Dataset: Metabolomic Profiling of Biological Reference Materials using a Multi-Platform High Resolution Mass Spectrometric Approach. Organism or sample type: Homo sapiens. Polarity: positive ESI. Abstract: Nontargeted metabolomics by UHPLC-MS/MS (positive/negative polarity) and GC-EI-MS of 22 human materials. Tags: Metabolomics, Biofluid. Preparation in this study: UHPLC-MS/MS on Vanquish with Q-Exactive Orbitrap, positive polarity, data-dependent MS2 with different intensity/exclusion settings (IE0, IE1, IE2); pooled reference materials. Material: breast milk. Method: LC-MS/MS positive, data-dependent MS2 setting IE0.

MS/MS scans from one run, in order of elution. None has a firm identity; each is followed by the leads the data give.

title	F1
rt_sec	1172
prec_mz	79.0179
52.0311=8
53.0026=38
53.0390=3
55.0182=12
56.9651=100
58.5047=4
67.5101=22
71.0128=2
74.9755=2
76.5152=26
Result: Ion formula C5H3O+; adduct and structure open. May be an in-source fragment. Much of the strong signal is not assigned to this ion.

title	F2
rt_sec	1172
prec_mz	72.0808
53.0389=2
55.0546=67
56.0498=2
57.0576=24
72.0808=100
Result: Likely formula C4H9N ([M+H]+, ion C4H10N+). (p = 0.92).
Assigned peaks: 72.0808: C4H10N+ (precursor); 55.0546: C4H7+ loss of NH3
Candidates, with the chance of each: 0.12 Pyrrolidine, C1CCNC1 as [M+H]+; 0.05 1-amino-2-methylpropan-2-ol, CC(C)(O)CN as [M+H-H2O]+; 0.83 none of these

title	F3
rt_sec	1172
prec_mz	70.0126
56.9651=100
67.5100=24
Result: Likely inorganic or metal-containing ion. A better scan would help confirm this. (p = 0.78)

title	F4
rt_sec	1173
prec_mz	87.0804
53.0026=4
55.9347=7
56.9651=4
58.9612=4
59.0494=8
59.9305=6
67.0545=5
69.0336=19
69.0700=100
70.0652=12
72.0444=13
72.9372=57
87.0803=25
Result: Losses from the precursor: H2O to 69.0700. Small ions: 69.0700 C5H9+, 59.0494 C3H7O+. No formula scored well. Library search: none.

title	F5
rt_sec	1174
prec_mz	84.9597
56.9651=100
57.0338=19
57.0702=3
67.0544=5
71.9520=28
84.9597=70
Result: Likely inorganic or metal-containing ion. (p = 0.80)

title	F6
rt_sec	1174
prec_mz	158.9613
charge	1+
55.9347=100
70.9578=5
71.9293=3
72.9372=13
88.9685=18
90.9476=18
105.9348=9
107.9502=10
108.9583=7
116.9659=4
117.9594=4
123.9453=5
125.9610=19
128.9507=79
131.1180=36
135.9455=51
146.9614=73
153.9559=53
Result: Likely inorganic or metal-containing ion. (p = 0.80)

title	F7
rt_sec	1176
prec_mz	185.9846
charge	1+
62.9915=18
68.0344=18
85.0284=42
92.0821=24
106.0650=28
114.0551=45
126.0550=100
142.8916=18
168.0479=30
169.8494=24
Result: No formula scored well. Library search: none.

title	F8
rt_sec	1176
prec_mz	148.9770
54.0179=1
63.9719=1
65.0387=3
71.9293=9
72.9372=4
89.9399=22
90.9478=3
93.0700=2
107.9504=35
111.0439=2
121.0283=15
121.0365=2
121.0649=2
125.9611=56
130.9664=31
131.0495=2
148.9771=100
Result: Likely inorganic or metal-containing ion. (p = 0.80)
